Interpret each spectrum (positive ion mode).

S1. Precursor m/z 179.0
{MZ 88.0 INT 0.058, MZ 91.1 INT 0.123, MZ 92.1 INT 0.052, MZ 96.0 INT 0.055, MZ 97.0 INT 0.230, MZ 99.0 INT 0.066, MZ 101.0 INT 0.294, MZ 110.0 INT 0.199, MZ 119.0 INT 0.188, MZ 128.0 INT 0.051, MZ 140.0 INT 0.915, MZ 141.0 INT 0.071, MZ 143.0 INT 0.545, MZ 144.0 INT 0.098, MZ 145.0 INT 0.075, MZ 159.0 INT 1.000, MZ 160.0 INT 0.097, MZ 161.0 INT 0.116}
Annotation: Composition C4H12NaO2S2+; not identified further. Another ion of the same compound would help confirm this. RT 2.7 min.

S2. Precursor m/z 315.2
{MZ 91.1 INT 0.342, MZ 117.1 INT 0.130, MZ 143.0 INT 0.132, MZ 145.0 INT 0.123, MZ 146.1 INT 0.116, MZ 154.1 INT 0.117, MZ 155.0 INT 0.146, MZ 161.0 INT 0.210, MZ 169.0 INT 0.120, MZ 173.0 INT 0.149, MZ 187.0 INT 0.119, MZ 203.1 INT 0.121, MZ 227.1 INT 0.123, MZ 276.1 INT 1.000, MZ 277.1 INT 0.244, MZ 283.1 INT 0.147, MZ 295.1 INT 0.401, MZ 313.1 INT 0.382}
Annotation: Ion formula probably C19H23O4+. This scan alone may not settle the call. RT 2.6 min.

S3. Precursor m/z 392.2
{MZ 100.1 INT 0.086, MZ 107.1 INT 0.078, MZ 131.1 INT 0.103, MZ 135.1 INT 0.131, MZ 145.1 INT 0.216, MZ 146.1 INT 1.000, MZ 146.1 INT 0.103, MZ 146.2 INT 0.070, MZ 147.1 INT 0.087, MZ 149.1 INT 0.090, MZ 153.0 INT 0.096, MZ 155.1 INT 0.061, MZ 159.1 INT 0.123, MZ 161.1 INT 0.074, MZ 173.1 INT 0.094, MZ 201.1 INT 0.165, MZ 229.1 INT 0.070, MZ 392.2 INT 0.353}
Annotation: Tentatively Roquefortine D, C=CC(C)(C)C12CC3C(=O)NC(Cc4cnc[nH]4)C(=O)N3C1Nc1ccccc12 or a related isomer (C22H25N5O2, [M+H]+). This scan alone may not settle the call. RT 2.6 min.
Chance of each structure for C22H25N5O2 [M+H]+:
40% Roquefortine D, C=CC(C)(C)C12CC3C(=O)NC(Cc4cnc[nH]4)C(=O)N3C1Nc1ccccc12
8% CC(C)=CCC12CC3C(=O)NC(Cc4cnc[nH]4)C(=O)N3C1Nc1ccccc12
4% CC(C)=CCc1[nH]c2ccccc2c1CC1NC(=O)C(Cc2cnc[nH]2)NC1=O
48% none of these

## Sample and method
Acquired on: Maxis II HD Bruker q-TOF
Study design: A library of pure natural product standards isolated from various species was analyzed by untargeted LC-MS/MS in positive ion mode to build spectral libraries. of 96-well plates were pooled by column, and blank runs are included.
Run type: standard
Project: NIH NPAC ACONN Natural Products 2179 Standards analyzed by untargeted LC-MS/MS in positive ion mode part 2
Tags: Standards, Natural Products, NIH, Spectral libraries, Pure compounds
